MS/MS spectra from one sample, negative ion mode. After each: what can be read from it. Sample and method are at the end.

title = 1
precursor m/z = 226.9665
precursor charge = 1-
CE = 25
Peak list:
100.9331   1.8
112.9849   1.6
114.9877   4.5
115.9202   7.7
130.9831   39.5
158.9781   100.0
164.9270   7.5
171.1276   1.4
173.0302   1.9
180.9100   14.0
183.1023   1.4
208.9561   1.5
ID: Reads as inorganic or metal-containing ion. Retention time: 427 s.

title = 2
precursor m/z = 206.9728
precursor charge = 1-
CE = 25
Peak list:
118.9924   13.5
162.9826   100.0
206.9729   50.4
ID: Reads as inorganic or metal-containing ion. A better scan would help confirm this. Retention time: 427 s.

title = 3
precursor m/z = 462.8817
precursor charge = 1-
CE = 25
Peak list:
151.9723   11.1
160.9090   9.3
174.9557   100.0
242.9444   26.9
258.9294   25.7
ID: Reads as inorganic or metal-containing ion. Retention time: 431 s.

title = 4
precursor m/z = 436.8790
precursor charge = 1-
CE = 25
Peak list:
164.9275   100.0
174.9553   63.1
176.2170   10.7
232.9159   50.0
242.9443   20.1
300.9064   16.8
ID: Reads as inorganic or metal-containing ion. Retention time: 427 s.

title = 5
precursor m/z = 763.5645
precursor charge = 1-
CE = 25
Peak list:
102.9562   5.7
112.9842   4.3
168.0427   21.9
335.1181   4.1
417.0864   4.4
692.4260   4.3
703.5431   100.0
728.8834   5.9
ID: Ion C40H80N2O9P-, likely [M+HCOO]- of C39H79N2O7P; structure open. Retention time: 428 s.
Peaks:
168.0427 C4H11NO4P-
335.1181 C16H20N2O4P-
703.5431 C38H76N2O7P- loss of C2H4O2

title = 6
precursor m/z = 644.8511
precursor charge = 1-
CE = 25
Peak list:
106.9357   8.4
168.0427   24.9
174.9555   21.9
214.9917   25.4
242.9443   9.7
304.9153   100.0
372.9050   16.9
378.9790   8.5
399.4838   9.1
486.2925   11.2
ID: Reads as inorganic or metal-containing ion. Retention time: 430 s.

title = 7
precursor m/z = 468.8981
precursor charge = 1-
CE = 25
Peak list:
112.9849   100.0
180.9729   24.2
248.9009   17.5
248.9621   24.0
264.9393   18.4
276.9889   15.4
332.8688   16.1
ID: Likely salt cluster ion: C7H3O10F6Na3K-. Retention time: 425 s.

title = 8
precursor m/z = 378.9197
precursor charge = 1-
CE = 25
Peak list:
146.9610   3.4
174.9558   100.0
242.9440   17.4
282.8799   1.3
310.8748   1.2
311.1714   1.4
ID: Reads as inorganic or metal-containing ion. Retention time: 428 s.

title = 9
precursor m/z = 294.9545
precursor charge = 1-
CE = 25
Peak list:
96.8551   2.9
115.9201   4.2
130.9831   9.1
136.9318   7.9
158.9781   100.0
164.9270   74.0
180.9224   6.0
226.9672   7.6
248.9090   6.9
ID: Reads as inorganic or metal-containing ion. Retention time: 427 s.

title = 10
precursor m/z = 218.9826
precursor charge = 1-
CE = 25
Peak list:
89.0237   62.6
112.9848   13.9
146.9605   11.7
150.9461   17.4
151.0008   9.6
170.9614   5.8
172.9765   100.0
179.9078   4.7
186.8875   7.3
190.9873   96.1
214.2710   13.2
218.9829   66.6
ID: Reads as inorganic or metal-containing ion. Retention time: 426 s.

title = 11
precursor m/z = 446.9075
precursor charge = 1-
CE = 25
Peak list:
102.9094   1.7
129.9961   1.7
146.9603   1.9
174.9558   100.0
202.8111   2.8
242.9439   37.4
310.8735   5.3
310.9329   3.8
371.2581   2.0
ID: Reads as inorganic or metal-containing ion. Retention time: 430 s.

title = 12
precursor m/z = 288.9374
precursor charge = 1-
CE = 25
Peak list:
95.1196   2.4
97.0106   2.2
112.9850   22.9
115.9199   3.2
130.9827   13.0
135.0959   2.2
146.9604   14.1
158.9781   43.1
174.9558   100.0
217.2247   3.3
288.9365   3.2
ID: Reads as inorganic or metal-containing ion. Retention time: 428 s.

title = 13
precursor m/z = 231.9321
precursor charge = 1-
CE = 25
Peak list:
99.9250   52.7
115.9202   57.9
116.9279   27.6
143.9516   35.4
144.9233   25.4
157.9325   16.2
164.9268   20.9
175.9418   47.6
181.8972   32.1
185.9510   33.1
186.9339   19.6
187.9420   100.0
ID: Reads as inorganic or metal-containing ion. Retention time: 428 s.

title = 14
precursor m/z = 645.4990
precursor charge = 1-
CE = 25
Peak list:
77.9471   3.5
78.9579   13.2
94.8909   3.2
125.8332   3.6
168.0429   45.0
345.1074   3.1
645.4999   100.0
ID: Ion C35H70N2O6P-, likely [M-H]- of C35H71N2O6P; structure open. Retention time: 429 s.
Peaks:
168.0429 C4H11NO4P-
645.4999 precursor
Structure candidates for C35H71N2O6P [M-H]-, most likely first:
CCCC(C)(C)CC(C)(C)CCC=CC(O)C(COP(=O)(O)OCCN(C)C)NC(=O)CCCC(C)(C)CC(C)(C)CCC: 0.11
none of these: 0.89

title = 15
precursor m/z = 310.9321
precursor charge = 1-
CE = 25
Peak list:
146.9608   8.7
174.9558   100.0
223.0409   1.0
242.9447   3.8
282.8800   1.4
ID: Reads as inorganic or metal-containing ion. Retention time: 427 s.

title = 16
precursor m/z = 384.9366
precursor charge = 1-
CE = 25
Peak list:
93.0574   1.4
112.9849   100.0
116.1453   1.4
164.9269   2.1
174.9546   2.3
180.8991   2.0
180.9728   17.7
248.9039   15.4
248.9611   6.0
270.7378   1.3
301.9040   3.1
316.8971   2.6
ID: Reads as inorganic or metal-containing ion. Retention time: 429 s.

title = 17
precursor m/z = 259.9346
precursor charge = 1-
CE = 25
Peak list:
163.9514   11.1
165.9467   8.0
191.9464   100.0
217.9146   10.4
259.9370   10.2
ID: Reads as inorganic or metal-containing ion. Retention time: 430 s.

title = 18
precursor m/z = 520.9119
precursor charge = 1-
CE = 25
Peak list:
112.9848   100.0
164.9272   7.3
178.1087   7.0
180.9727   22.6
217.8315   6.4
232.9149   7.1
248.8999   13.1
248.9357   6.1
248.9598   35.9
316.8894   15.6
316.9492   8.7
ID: Reads as inorganic or metal-containing ion. Retention time: 431 s.

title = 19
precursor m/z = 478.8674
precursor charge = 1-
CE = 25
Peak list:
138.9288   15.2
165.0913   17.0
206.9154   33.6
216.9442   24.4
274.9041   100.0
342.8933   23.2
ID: Reads as inorganic or metal-containing ion. Retention time: 431 s.

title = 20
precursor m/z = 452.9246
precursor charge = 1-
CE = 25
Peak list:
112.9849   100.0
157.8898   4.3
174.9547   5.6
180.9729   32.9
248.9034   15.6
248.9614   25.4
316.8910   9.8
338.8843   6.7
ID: Reads as inorganic or metal-containing ion. Retention time: 429 s.

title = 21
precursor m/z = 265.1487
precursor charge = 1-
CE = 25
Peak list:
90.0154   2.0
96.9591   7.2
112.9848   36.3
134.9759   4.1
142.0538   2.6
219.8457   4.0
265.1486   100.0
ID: Tentative composition C12H25O4S-. Retention time: 430 s.

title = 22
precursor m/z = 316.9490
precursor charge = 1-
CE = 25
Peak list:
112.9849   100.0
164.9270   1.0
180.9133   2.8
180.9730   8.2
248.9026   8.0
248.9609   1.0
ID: Reads as inorganic or metal-containing ion. Retention time: 427 s.

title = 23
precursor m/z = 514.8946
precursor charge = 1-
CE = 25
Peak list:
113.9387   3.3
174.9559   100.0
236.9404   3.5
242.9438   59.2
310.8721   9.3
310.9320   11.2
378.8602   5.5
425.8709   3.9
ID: Reads as inorganic or metal-containing ion. Retention time: 429 s.

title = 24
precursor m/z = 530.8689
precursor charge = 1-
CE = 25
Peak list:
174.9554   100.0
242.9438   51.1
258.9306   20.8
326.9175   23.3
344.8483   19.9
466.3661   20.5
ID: Reads as inorganic or metal-containing ion. Retention time: 425 s.

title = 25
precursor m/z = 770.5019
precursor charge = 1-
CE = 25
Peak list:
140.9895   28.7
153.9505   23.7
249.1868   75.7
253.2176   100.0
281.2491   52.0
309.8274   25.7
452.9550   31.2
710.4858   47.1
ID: Tentatively the lipid PE 34:4 (C39H70NO8P, [M+CH3COO]-). Retention time: 426 s.
Peaks:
249.1868 C16H25O2-
253.2176 C16H29O2-
281.2491 C18H33O2-

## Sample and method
Source: Homo sapiens
Instrument: ABI Sciex 6600 TripleTOF
Study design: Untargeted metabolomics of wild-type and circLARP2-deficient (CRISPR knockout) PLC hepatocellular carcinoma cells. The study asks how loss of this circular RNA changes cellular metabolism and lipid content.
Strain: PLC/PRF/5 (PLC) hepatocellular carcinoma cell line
Material: Cultured cells
Genotype: wild type
Run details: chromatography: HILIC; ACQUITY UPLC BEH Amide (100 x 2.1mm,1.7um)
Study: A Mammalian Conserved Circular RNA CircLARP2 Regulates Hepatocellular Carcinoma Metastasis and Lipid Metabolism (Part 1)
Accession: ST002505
